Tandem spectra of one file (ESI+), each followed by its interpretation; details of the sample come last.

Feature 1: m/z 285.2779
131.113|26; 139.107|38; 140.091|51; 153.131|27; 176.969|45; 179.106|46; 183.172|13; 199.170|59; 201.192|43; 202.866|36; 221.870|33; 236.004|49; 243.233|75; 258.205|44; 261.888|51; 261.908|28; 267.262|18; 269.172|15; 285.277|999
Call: Precursor loses C3H6 to 243.233. Ion formula probably C18H37O2+. A better scan would help confirm this. Retention time: 8.1 min.

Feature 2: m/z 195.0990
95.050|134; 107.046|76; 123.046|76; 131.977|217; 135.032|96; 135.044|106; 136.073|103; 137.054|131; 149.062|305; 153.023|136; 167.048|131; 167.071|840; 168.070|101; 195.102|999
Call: Ion formula probably C11H15O3+. Retention time: 5.2 min.

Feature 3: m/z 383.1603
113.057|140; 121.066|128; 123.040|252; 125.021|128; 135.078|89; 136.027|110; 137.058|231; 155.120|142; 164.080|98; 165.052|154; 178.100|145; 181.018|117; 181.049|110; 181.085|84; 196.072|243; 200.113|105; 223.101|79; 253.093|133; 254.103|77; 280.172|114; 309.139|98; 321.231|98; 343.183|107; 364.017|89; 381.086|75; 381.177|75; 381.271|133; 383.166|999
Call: Low-mass fragments fit 155.120 C8H15N2O+. No confident formula. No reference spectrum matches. Retention time: 5.3 min.

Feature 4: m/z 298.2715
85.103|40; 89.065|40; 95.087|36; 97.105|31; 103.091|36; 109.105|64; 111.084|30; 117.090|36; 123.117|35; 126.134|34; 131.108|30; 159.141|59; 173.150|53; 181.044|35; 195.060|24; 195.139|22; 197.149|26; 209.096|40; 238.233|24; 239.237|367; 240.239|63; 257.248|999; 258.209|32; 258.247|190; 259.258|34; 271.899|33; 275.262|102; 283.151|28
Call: Ion formula probably C18H36NO2+. This ion alone may not settle the call. Estimated probability 0.65. Retention time: 7.5 min.

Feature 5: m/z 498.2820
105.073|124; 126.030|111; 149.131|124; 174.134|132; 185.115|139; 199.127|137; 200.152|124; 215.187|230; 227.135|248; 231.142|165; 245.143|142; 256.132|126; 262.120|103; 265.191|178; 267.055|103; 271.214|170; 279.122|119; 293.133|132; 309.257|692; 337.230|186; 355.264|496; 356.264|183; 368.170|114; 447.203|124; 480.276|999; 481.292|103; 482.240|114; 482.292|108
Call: Precursor loses H2O to 480.276. Ion formula probably C26H44NO6S+. Estimated probability 0.54. Retention time: 4.2 min.

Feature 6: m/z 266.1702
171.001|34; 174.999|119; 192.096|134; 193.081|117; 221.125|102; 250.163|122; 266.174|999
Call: Ion formula probably C13H25NNaO3+. This ion alone may not settle the call. Retention time: 4.2 min.

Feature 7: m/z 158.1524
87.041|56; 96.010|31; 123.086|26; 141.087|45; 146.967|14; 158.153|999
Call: Ion formula probably C9H20NO+. Retention time: 4.4 min.

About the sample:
MS platform: maXis
Run type: blank
Data set: Staphylococcus aureus SA113 - Mice atopic dermatitis experiments
